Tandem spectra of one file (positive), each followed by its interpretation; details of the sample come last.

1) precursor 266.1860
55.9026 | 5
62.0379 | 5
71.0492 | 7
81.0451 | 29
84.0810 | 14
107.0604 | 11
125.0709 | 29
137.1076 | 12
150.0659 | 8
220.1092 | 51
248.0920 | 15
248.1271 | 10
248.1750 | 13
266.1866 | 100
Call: Best ion formula, uncertain: C14H24N3O2+. This scan alone may not settle the call. Retention 43 s.

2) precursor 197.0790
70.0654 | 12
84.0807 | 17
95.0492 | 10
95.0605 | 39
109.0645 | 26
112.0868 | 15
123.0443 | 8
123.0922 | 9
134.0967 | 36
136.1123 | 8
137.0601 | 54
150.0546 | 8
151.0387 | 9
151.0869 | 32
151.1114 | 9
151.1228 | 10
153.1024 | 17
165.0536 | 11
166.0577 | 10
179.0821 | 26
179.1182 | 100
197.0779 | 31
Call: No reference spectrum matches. No formula scored well. Precursor loses CH4O to 165.0536. Low-mass fragments fit 151.0869 C8H11N2O+, 109.0645 C7H9O+, 95.0605 C5H7N2+. Retention 50 s.

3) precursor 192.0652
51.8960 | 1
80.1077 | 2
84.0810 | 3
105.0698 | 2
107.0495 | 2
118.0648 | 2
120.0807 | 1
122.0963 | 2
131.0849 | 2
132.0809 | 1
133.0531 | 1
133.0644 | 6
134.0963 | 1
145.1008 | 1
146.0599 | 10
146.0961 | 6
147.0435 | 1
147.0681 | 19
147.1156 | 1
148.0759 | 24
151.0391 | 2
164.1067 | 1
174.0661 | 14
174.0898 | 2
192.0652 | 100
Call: Likely formula C10H9NO3 ([M+H]+, ion C10H10NO3+). Retention 51 s.

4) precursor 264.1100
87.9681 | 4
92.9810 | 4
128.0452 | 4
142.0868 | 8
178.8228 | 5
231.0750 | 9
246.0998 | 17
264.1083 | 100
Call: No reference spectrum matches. No formula scored well. Precursor loses H2O to 246.0998. Low-mass fragments fit 142.0868 C7H12NO2+. Retention 59 s.

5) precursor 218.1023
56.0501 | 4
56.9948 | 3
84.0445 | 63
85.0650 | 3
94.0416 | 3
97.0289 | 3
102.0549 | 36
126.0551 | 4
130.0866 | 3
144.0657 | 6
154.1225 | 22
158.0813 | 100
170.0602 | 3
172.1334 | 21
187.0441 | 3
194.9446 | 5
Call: [M+H]+ of C9H15NO5; best candidate, uncertain: 4-acetamido-5-ethoxy-5-oxopentanoic acid, CCOC(=O)C(CCC(=O)O)NC(C)=O. Retention 60 s.
Ranked candidates for C9H15NO5 [M+H]+: 0.61 4-acetamido-5-ethoxy-5-oxopentanoic acid, CCOC(=O)C(CCC(=O)O)NC(C)=O; 0.04 2-(butanoylamino)pentanedioic acid, CCCC(=O)NC(CCC(=O)O)C(=O)O; 0.04 2-acetamido-5-ethoxy-5-oxopentanoic acid, CCOC(=O)CCC(NC(C)=O)C(=O)O; 0.31 none of these

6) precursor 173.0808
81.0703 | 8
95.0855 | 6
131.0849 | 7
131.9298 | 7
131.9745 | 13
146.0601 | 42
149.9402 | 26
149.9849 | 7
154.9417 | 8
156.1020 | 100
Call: Best ion formula, uncertain: C8H13O4+. This ion alone may not settle the call. Some main peaks are unassigned, so the spectrum may be mixed. Retention 74 s.

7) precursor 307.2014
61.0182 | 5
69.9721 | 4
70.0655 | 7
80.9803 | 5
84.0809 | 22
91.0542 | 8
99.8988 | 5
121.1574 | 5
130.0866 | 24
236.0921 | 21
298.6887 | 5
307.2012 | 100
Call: Likely formula C17H26N2O3 ([M+H]+, ion C17H27N2O3+). Retention 74 s.

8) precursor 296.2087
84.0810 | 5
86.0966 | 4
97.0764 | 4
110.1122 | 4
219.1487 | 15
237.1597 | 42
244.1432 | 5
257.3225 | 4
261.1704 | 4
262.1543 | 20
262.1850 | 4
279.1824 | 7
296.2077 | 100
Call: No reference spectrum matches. Formula candidates: C14H26N5O2+ (63% of fragment height). If right, neutral C14H25N5O2, [M+H]+. Precursor loses NH3 to 279.1824. Low-mass fragments fit 97.0764 C5H9N2+, 86.0966 C5H12N+, 84.0810 C5H10N+. Retention 77 s.

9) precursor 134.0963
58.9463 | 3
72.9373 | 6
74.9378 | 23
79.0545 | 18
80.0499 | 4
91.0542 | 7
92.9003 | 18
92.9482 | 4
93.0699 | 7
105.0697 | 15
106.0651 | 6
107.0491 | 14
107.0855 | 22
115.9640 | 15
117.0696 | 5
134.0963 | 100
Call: Ion formula C9H12N+; adduct and structure open. Retention 85 s.

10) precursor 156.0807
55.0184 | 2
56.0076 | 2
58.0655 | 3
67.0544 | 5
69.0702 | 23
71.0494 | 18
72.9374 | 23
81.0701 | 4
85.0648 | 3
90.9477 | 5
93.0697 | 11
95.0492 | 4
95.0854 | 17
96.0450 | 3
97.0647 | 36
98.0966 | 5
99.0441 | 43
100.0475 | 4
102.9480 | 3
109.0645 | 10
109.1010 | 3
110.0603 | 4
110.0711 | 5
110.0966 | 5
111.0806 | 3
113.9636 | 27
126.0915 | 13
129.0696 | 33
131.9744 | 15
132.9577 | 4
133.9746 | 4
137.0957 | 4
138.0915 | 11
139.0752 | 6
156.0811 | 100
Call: Best ion formula, uncertain: C11H10N+. Possibly formed in the source. Retention 88 s.

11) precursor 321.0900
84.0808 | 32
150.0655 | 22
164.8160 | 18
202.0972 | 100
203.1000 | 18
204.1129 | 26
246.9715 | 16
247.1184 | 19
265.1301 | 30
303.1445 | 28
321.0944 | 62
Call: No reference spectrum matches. No formula scored well. Low-mass fragments fit 84.0808 C5H10N+. Possible markers: 84.0808 (lysine or pipecolate immonium). Retention 90 s.

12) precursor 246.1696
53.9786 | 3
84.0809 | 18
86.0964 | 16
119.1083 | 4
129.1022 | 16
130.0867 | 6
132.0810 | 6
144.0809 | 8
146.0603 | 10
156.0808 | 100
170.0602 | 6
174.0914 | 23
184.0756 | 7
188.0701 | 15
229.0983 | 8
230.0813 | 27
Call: Best ion formula, uncertain: C12H24NO4+. Some main peaks are unassigned, so the spectrum may be mixed. Retention 91 s.

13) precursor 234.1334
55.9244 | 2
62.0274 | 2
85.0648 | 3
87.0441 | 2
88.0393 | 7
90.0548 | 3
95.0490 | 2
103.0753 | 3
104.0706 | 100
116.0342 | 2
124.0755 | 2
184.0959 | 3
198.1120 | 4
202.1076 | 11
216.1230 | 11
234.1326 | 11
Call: [M+H]+ of C10H19NO5; best candidate, uncertain: Methyl pantothenate, COC(=O)CCNC(=O)C(O)C(C)(C)CO. Retention 98 s.
Ranked candidates for C10H19NO5 [M+H]+: 0.63 Methyl pantothenate, COC(=O)CCNC(=O)C(O)C(C)(C)CO; 0.37 none of these

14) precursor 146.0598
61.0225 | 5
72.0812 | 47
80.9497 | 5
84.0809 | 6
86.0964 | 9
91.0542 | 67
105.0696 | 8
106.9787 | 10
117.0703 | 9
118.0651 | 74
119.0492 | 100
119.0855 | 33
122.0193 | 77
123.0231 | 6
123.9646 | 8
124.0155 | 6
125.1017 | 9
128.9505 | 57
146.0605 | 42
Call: Ion formula C9H8NO+; adduct and structure open. This scan alone may not settle the call. Retention 115 s.

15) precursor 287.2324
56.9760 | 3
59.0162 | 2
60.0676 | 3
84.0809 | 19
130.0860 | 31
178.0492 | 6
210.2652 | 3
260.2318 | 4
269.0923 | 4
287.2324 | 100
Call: Likely formula C15H30N2O3 ([M+H]+, ion C15H31N2O3+). Retention 121 s.
Ranked candidates for C15H30N2O3 [M+H]+: 0.14 Lys-C9:0, CCCCCCCCC(=O)NC(CCCCN)C(=O)O (in silico); 0.86 none of these

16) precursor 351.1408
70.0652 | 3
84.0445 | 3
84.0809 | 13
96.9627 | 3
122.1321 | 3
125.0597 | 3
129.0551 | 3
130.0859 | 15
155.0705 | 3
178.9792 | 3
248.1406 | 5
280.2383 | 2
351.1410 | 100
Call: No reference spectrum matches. No formula scored well. Low-mass fragments fit 125.0597 C7H9O2+, 84.0809 C5H10N+, 70.0652 C4H8N+. Possible markers: 84.0809 (lysine or pipecolate immonium), 70.0652 (proline immonium). Retention 129 s.

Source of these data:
Organism: Homo sapiens
Instrument: Q Exactive
Preparation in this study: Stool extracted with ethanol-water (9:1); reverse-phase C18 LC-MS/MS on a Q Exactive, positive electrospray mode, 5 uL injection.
Material: stool
Method: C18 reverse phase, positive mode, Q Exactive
Time: visit 1
Treatment: sleep restriction/sleep loss
Extract: ethanol-water (9:1)
Dataset: ONR Primary - Stool
Accession: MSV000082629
